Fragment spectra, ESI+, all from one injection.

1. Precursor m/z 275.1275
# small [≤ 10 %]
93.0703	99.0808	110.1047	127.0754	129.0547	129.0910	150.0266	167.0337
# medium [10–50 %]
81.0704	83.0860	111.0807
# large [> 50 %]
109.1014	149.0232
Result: Likely formula C16H18O4 ([M+H]+, ion C16H19O4+). Retention 3.9 min.
Peaks: 167.0337: C8H7O4+ (C8H12 lost) | 129.0910: C7H13O2+ (C9H6O2 lost) | 129.0547: C6H9O3+ (C10H10O lost) | 127.0754: C7H11O2+ (C9H8O2 lost) | 111.0807: C7H11O+ (C9H8O3 lost) | 109.1014: C8H13+ (C8H6O4 lost) | 99.0808: C6H11O+ (C10H8O3 lost) | 93.0703: C7H9+ (C9H10O4 lost) | 83.0860: C6H11+ (C10H8O4 lost) | 81.0704: C6H9+ (C10H10O4 lost)

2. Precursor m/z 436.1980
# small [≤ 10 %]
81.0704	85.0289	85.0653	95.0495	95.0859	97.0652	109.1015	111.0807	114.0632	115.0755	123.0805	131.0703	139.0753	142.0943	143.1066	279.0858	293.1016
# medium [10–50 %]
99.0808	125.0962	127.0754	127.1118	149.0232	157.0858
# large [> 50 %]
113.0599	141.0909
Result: Candidate ion formulas, none certain: C22H30NO8+ (93% of fragment height). Low-mass fragments fit 157.0858 C8H13O3+, 143.1066 C8H15O2+, 141.0909 C8H13O2+, 131.0703 C6H11O3+, 127.1118 C8H15O+, 127.0754 C7H11O2+, 115.0755 C6H11O2+, 113.0599 C6H9O2+, 111.0807 C7H11O+, 109.1015 C8H13+, 99.0808 C6H11O+, 97.0652 C6H9O+, 95.0859 C7H11+, 95.0495 C6H7O+, 85.0653 C5H9O+, 85.0289 C4H5O2+, 81.0704 C6H9+. Retention 3.9 min.

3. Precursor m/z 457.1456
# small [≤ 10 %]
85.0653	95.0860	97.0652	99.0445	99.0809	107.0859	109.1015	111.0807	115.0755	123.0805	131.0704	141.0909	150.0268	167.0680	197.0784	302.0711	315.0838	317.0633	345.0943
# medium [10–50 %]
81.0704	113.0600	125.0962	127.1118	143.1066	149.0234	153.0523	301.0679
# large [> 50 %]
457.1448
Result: Candidate ion formulas, none certain: C22H26NaO9+ (100% of fragment height). Low-mass fragments fit 143.1066 C8H15O2+, 141.0909 C8H13O2+, 131.0704 C6H11O3+, 127.1118 C8H15O+, 115.0755 C6H11O2+, 113.0600 C6H9O2+, 111.0807 C7H11O+, 109.1015 C8H13+, 107.0859 C8H11+, 99.0809 C6H11O+, 99.0445 C5H7O2+, 97.0652 C6H9O+, 95.0860 C7H11+, 85.0653 C5H9O+, 81.0704 C6H9+. Retention 3.9 min.

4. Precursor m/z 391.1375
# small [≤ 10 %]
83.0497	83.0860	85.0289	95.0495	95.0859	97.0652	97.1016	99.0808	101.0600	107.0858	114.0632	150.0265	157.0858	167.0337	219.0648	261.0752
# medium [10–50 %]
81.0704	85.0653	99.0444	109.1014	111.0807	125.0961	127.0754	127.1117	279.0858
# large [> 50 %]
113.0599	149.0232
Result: Candidate ion formulas, none certain: C20H23O8+ (96% of fragment height). Low-mass fragments fit 157.0858 C8H13O3+, 127.1117 C8H15O+, 127.0754 C7H11O2+, 113.0599 C6H9O2+, 111.0807 C7H11O+, 109.1014 C8H13+, 107.0858 C8H11+, 101.0600 C5H9O2+, 99.0808 C6H11O+, 99.0444 C5H7O2+, 97.0652 C6H9O+, 95.0495 C6H7O+, 85.0653 C5H9O+, 85.0289 C4H5O2+, 83.0497 C5H7O+, 81.0704 C6H9+. Retention 3.9 min.

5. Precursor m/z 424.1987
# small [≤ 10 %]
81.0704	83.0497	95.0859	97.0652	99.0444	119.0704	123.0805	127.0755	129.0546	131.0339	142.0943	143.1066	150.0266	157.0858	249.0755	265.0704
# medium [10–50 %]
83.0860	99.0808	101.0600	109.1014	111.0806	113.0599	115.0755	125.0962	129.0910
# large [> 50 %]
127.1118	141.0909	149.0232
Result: Low-mass fragments fit 157.0858 C8H13O3+, 143.1066 C8H15O2+, 141.0909 C8H13O2+, 129.0910 C7H13O2+, 129.0546 C6H9O3+, 127.1118 C8H15O+, 127.0755 C7H11O2+, 119.0704 C5H11O3+, 115.0755 C6H11O2+, 113.0599 C6H9O2+, 111.0806 C7H11O+, 109.1014 C8H13+, 101.0600 C5H9O2+, 99.0808 C6H11O+, 99.0444 C5H7O2+, 97.0652 C6H9O+, 95.0859 C7H11+, 83.0860 C6H11+, 83.0497 C5H7O+, 81.0704 C6H9+. Retention 4.0 min.

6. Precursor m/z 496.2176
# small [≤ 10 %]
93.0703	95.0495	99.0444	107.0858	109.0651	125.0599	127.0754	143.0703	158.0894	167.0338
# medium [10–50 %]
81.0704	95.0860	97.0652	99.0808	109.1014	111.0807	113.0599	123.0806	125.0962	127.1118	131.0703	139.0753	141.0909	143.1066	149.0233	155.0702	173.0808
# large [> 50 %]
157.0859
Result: Candidate ion formulas, none certain: C24H34NO10+ (97% of fragment height); C25H38NO5S2+ (97% of fragment height). If right, neutral C24H30O10, [M+NH4]+. Assuming C24H34NO10+: assigned ions: 173.0808 C8H13O4+, 167.0338 C8H7O4+, 157.0859 C8H13O3+, 155.0702 C8H11O3+, 143.1066 C8H15O2+, 143.0703 C7H11O3+, 141.0909 C8H13O2+, 139.0753 C8H11O2+, 131.0703 C6H11O3+, 127.1118 C8H15O+, 127.0754 C7H11O2+, 125.0599 C7H9O2+, 113.0599 C6H9O2+, 111.0807 C7H11O+, 109.1014 C8H13+, 109.0651 C7H9O+, 107.0858 C8H11+, 99.0808 C6H11O+, 99.0444 C5H7O2+, 97.0652 C6H9O+, 95.0860 C7H11+, 95.0495 C6H7O+, 93.0703 C7H9+, 81.0704 C6H9+. Retention 4.0 min.

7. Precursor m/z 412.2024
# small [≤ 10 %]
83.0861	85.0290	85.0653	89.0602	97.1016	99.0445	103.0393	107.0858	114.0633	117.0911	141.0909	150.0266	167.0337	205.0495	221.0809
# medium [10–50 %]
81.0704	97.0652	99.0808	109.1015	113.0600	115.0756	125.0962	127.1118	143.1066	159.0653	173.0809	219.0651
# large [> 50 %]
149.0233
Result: Low-mass fragments fit 143.1066 C8H15O2+, 141.0909 C8H13O2+, 127.1118 C8H15O+, 115.0756 C6H11O2+, 113.0600 C6H9O2+, 109.1015 C8H13+, 107.0858 C8H11+, 103.0393 C4H7O3+, 99.0808 C6H11O+, 99.0445 C5H7O2+, 97.1016 C7H13+, 97.0652 C6H9O+, 89.0602 C4H9O2+, 85.0653 C5H9O+, 85.0290 C4H5O2+, 83.0861 C6H11+, 81.0704 C6H9+. Retention 4.0 min.

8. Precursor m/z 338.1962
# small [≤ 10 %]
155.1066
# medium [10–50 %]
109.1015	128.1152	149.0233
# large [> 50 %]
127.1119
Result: Best ion formula, uncertain: C18H28NO5+. This spectrum alone may not be enough to confirm it. Retention 4.0 min.
Peaks: 155.1066: C9H15O2+ (C9H13NO3 lost) | 127.1119: C8H15O+ | 109.1015: C8H13+

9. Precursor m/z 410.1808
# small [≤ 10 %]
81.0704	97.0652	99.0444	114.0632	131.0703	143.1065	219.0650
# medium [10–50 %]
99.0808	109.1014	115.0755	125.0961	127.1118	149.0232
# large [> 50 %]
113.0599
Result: Best ion formula, uncertain: C20H28NO8+. Retention 4.0 min.
Peaks: 219.0650: C12H11O4+ (C8H17NO4 lost) | 143.1065: C8H15O2+ | 131.0703: C6H11O3+ | 127.1118: C8H15O+ | 115.0755: C6H11O2+ | 113.0599: C6H9O2+ | 109.1014: C8H13+ | 99.0808: C6H11O+ | 99.0444: C5H7O2+ | 97.0652: C6H9O+ | 81.0704: C6H9+

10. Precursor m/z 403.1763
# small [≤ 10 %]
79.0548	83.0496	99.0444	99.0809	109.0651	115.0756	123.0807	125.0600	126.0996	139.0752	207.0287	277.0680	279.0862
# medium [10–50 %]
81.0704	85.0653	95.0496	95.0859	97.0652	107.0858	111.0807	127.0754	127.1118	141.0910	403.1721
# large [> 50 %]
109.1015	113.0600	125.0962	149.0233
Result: Candidate ion formulas, none certain: C23H23N4O3+ (94% of fragment height); C22H27O7+ (94% of fragment height). Low-mass fragments fit 141.0910 C8H13O2+, 127.1118 C8H15O+, 127.0754 C7H11O2+, 125.0600 C7H9O2+, 115.0756 C6H11O2+, 113.0600 C6H9O2+, 111.0807 C7H11O+, 109.1015 C8H13+, 109.0651 C7H9O+, 107.0858 C8H11+, 99.0809 C6H11O+, 99.0444 C5H7O2+, 97.0652 C6H9O+, 95.0859 C7H11+, 95.0496 C6H7O+, 85.0653 C5H9O+, 83.0496 C5H7O+, 81.0704 C6H9+, 79.0548 C6H7+. Retention 4.0 min.

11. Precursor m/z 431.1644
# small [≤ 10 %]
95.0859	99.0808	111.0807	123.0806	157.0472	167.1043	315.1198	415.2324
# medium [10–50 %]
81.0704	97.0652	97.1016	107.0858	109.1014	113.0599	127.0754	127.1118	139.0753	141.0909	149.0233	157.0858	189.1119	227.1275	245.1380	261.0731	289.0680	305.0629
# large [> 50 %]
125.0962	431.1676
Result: Candidate ion formulas, none certain: C18H27N2O10+ (95% of fragment height). Low-mass fragments fit 157.0858 C8H13O3+, 141.0909 C8H13O2+, 127.1118 C8H15O+, 127.0754 C7H11O2+, 113.0599 C6H9O2+, 111.0807 C7H11O+, 109.1014 C8H13+, 107.0858 C8H11+, 99.0808 C6H11O+, 97.1016 C7H13+, 97.0652 C6H9O+, 95.0859 C7H11+, 81.0704 C6H9+. Retention 4.0 min.

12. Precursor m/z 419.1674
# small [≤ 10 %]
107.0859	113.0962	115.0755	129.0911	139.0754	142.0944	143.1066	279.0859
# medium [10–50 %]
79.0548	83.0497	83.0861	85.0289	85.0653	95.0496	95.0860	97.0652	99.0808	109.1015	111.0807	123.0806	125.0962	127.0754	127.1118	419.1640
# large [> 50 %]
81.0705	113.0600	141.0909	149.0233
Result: Candidate ion formulas, none certain: C20H28NaO8+ (100% of fragment height). Low-mass fragments fit 143.1066 C8H15O2+, 141.0909 C8H13O2+, 129.0911 C7H13O2+, 127.1118 C8H15O+, 127.0754 C7H11O2+, 115.0755 C6H11O2+, 113.0962 C7H13O+, 113.0600 C6H9O2+, 111.0807 C7H11O+, 109.1015 C8H13+, 107.0859 C8H11+, 99.0808 C6H11O+, 97.0652 C6H9O+, 95.0860 C7H11+, 95.0496 C6H7O+, 85.0653 C5H9O+, 85.0289 C4H5O2+, 83.0861 C6H11+, 83.0497 C5H7O+, 81.0705 C6H9+, 79.0548 C6H7+. Retention 4.0 min.

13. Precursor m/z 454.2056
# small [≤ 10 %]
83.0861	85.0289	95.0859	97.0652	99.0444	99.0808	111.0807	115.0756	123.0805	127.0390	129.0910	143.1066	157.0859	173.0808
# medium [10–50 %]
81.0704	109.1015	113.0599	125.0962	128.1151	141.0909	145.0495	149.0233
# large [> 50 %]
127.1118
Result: Candidate ion formulas, none certain: C22H32NO9+ (96% of fragment height). Low-mass fragments fit 143.1066 C8H15O2+, 141.0909 C8H13O2+, 129.0910 C7H13O2+, 127.1118 C8H15O+, 115.0756 C6H11O2+, 113.0599 C6H9O2+, 109.1015 C8H13+, 99.0808 C6H11O+, 97.0652 C6H9O+, 83.0861 C6H11+, 81.0704 C6H9+. Retention 4.0 min.

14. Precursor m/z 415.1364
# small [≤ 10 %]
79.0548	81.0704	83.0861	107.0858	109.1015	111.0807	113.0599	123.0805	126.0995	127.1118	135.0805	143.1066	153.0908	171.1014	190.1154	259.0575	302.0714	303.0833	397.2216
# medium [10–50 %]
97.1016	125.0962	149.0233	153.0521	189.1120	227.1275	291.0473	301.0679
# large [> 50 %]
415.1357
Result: Best ion formula, uncertain: C20H24NaO8+. Retention 4.0 min.
Peaks: 415.1357: C20H24NaO8+ precursor | 303.0833: C14H16NaO6+ (C6H8O2 lost) | 301.0679: C14H14NaO6+ (C6H10O2 lost) | 291.0473: C12H12NaO7+ (C8H12O lost) | 259.0575: C12H12NaO5+ (C8H12O3 lost) | 227.1275: C12H19O4+ (C8H5NaO4 lost) | 189.1120: C9H17O4+ | 171.1014: C9H15O3+ | 153.0908: C9H13O2+ | 153.0521: C6H10NaO3+ | 143.1066: C8H15O2+ | 135.0805: C9H11O+ | 127.1118: C8H15O+ | 113.0599: C6H9O2+ | 111.0807: C7H11O+ | 109.1015: C8H13+ | 107.0858: C8H11+ | 97.1016: C7H13+ | 83.0861: C6H11+ | 81.0704: C6H9+ | 79.0548: C6H7+

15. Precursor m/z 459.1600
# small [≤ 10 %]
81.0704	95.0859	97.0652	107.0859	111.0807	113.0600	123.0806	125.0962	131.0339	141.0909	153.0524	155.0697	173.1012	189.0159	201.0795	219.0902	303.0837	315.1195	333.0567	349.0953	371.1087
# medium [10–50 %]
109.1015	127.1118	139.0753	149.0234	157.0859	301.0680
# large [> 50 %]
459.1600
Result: Low-mass fragments fit 157.0859 C8H13O3+, 141.0909 C8H13O2+, 127.1118 C8H15O+, 113.0600 C6H9O2+, 111.0807 C7H11O+, 109.1015 C8H13+, 107.0859 C8H11+, 97.0652 C6H9O+, 95.0859 C7H11+, 81.0704 C6H9+. Retention 4.0 min.

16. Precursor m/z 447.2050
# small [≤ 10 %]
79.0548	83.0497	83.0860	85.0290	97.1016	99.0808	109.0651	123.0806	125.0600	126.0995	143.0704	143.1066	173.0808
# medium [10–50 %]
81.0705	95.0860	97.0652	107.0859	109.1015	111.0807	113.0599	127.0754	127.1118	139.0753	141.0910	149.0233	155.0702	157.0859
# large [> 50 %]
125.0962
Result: Candidate ion formulas, none certain: C21H35O8S+ (97% of fragment height). Assuming C21H35O8S+: assigned ions: 173.0808 C8H13O4+, 157.0859 C8H13O3+, 155.0702 C8H11O3+, 143.1066 C8H15O2+, 143.0704 C7H11O3+, 141.0910 C8H13O2+, 139.0753 C8H11O2+, 127.1118 C8H15O+, 127.0754 C7H11O2+, 125.0600 C7H9O2+, 113.0599 C6H9O2+, 111.0807 C7H11O+, 109.1015 C8H13+, 109.0651 C7H9O+, 107.0859 C8H11+, 99.0808 C6H11O+, 97.1016 C7H13+, 97.0652 C6H9O+, 95.0860 C7H11+, 85.0290 C4H5O2+, 83.0860 C6H11+, 83.0497 C5H7O+, 81.0705 C6H9+, 79.0548 C6H7+. Retention 4.0 min.

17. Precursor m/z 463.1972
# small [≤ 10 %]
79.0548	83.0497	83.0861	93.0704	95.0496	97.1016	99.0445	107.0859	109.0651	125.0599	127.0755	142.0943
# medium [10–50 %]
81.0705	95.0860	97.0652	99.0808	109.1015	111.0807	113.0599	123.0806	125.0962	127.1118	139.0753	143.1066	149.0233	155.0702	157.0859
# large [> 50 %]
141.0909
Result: Best ion formula, uncertain: C24H31O9+. This ion alone may not settle the call. Retention 4.0 min.
Peaks: 157.0859: C8H13O3+ | 155.0702: C8H11O3+ | 143.1066: C8H15O2+ | 141.0909: C8H13O2+ | 139.0753: C8H11O2+ | 127.1118: C8H15O+ | 127.0755: C7H11O2+ | 125.0599: C7H9O2+ | 113.0599: C6H9O2+ | 111.0807: C7H11O+ | 109.1015: C8H13+ | 109.0651: C7H9O+ | 107.0859: C8H11+ | 99.0808: C6H11O+ | 99.0445: C5H7O2+ | 97.1016: C7H13+ | 97.0652: C6H9O+ | 95.0860: C7H11+ | 95.0496: C6H7O+ | 93.0704: C7H9+ | 83.0861: C6H11+ | 83.0497: C5H7O+ | 81.0705: C6H9+ | 79.0548: C6H7+

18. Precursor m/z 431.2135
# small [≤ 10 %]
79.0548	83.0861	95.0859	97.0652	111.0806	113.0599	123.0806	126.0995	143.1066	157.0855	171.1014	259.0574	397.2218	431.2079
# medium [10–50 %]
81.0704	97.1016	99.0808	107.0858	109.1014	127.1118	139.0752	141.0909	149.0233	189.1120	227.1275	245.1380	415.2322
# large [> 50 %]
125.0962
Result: Low-mass fragments fit 143.1066 C8H15O2+, 141.0909 C8H13O2+, 127.1118 C8H15O+, 113.0599 C6H9O2+, 111.0806 C7H11O+, 109.1014 C8H13+, 107.0858 C8H11+, 99.0808 C6H11O+, 97.1016 C7H13+, 97.0652 C6H9O+, 95.0859 C7H11+, 83.0861 C6H11+, 81.0704 C6H9+, 79.0548 C6H7+. Retention 4.0 min.

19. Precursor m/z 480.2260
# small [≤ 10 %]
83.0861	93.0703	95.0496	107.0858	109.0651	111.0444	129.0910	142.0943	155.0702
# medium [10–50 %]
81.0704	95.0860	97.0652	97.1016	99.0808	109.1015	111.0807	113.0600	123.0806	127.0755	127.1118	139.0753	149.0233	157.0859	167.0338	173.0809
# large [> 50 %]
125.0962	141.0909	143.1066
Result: Candidate ion formulas, none certain: C21H38NO9S+ (97% of fragment height). Low-mass fragments fit 157.0859 C8H13O3+, 155.0702 C8H11O3+, 143.1066 C8H15O2+, 141.0909 C8H13O2+, 129.0910 C7H13O2+, 127.1118 C8H15O+, 127.0755 C7H11O2+, 113.0600 C6H9O2+, 111.0807 C7H11O+, 111.0444 C6H7O2+, 109.1015 C8H13+, 109.0651 C7H9O+, 107.0858 C8H11+, 99.0808 C6H11O+, 97.1016 C7H13+, 97.0652 C6H9O+, 95.0860 C7H11+, 95.0496 C6H7O+, 93.0703 C7H9+, 83.0861 C6H11+, 81.0704 C6H9+. Retention 4.0 min.

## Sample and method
Study organism: Bike
MS platform: Q Exactive
Preparation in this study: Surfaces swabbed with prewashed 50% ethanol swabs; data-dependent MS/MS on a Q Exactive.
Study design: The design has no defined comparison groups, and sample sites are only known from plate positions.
Extract: 50% ethanol swab
Material: swab of bike, helmet or lock surface
Setting: bike and helmet surfaces
Dataset: Wide MS Course Human Habitat Group 1
MassIVE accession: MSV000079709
